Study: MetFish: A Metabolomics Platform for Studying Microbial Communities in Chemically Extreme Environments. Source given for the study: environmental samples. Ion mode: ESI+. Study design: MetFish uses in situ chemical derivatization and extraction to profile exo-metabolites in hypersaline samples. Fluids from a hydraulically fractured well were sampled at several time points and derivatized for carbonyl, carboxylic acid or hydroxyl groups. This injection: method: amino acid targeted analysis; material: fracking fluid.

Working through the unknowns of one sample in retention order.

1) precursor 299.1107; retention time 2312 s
strong (>30%): 299.1105 [C12H20NaO7+ precursor] 123.1172 [C9H15+] 111.1174 [C8H15+] 109.1017 [C8H13+] 97.1020 [C7H13+] 95.0863 [C7H11+] 85.1019 [C6H13+] 83.0862 [C6H11+] 81.0706 [C6H9+] 71.0864 [C5H11+] 69.0707 [C5H9+] 67.0550 [C5H7+] 62.0609 57.0708 [C4H9+]
medium (5-30%): 245.2271 151.1481 137.1327 [C10H17+] 127.0395 [C6H7O3+]
Result: Ion formula probably C12H20NaO7+. This spectrum alone may not be enough to confirm it. Estimated probability 0.70.
Chance of each structure for C12H20O7 [M+Na]+: Triethyl citrate, CCOC(=O)CC(O)(CC(=O)OCC)C(=O)OCC, p=0.23 | none of these, p=0.77

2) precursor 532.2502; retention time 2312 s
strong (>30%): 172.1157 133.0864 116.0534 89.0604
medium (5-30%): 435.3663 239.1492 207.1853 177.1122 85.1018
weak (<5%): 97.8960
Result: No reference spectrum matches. No confident formula. By mass alone: 133.0864 C6H13O3+, 89.0604 C4H9O2+, 85.1018 C6H13+. Possible markers: 133.0864 (polyethylene glycol unit), 89.0604 (polyethylene glycol unit).

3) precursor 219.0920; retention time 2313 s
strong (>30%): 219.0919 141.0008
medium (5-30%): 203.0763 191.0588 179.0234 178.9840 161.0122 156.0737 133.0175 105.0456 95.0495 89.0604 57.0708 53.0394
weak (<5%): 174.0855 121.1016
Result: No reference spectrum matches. No confident formula. By mass alone: 105.0456 C6H5N2+, 89.0604 C4H9O2+, 57.0708 C4H9+, 53.0394 C4H5+. Possible markers: 89.0604 (polyethylene glycol unit).

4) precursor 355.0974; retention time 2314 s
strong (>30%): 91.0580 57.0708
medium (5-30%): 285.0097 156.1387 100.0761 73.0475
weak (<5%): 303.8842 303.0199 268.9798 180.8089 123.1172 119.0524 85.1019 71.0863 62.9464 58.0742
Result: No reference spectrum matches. Ranked ion formulas (unconfirmed): C15H19N2O6S+ 0.09. By mass alone: 100.0761 C5H10NO+, 57.0708 C4H9+.

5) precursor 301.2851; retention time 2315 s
strong (>30%): 240.2328 [C15H30NO+ (C2H7NO lost)]
weak (<5%): 301.2877 [C17H37N2O2+ precursor] 296.1409 243.1736 241.2348 218.1433 145.8787 113.0107 96.9831 95.0867
Result: Tentatively lauramidopropyl dimethylamine oxide, CCCCCCCCCCCC(=O)NCCC[N+](C)(C)[O-] or a related isomer (C17H36N2O2, [M+H]+). Estimated probability 0.51.
Chance of each structure for C17H36N2O2 [M+H]+: lauramidopropyl dimethylamine oxide, CCCCCCCCCCCC(=O)NCCC[N+](C)(C)[O-], p=0.43 | none of these, p=0.57

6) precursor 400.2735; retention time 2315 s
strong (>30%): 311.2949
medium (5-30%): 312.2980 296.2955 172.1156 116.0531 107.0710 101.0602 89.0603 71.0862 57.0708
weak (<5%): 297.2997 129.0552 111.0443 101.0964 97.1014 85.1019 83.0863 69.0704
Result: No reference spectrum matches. No confident formula. By mass alone: 107.0710 C4H11O3+, 101.0602 C5H9O2+, 89.0603 C4H9O2+, 71.0862 C5H11+, 57.0708 C4H9+.

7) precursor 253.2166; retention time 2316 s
strong (>30%): 239.0410 238.0584 109.1014 [C8H13+] 95.0861 [C7H11+] 83.0862 [C6H11+] 81.0705 [C6H9+] 69.0706 [C5H9+]
medium (5-30%): 176.8747 167.0986 137.1327 [C10H17+] 123.1170 [C9H15+] 111.1173 [C8H15+] 98.9841 97.1016 [C7H13+] 71.0861 [C5H11+] 67.0550 [C5H7+] 66.0852 57.0707 [C4H9+]
Result: Composition C16H29O2+; not identified further. Estimated probability 1.00.

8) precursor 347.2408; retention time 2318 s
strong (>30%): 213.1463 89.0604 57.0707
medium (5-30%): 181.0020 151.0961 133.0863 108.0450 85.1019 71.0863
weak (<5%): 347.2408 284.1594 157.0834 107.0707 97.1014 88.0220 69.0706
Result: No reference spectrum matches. No confident formula. By mass alone: 108.0450 C6H6NO+, 89.0604 C4H9O2+, 85.1019 C6H13+, 71.0863 C5H11+, 57.0707 C4H9+. Possible markers: 89.0604 (polyethylene glycol unit).
